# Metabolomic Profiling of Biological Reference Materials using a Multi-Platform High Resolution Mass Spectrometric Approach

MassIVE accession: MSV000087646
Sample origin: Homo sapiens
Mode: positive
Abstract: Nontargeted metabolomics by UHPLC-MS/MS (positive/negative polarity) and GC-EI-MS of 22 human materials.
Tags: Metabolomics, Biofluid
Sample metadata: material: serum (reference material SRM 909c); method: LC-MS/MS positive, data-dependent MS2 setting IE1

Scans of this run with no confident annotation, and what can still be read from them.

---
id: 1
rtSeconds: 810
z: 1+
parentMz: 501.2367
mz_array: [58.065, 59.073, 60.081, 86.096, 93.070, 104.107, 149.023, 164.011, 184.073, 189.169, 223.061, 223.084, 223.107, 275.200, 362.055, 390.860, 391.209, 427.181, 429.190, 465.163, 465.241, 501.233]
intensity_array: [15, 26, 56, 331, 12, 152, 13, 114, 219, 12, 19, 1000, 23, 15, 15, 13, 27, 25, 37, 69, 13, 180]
Fragments with one fitting formula: 104.107 C5H14NO+, 86.096 C5H12N+, 60.081 C3H10N+.

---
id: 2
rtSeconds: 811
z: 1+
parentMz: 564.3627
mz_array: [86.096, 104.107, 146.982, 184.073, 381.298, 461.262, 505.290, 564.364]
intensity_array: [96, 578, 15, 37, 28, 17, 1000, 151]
label: ["C5H12N+", "C5H14NO+", null, null, null, null, "C23H47NaO8P+ (loss of C3H9N)", "precursor"]
Ion formula probably C26H56NNaO8P+. (p = 0.50)

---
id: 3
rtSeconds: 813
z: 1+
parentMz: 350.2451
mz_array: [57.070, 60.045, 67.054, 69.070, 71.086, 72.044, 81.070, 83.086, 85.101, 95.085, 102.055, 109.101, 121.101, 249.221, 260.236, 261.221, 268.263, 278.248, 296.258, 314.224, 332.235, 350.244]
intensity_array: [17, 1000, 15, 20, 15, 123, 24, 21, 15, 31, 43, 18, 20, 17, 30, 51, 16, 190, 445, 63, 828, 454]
Losses from the precursor: H2O to 332.235. Fragments with one fitting formula: 72.044 C3H6NO+, 60.045 C2H6NO+.
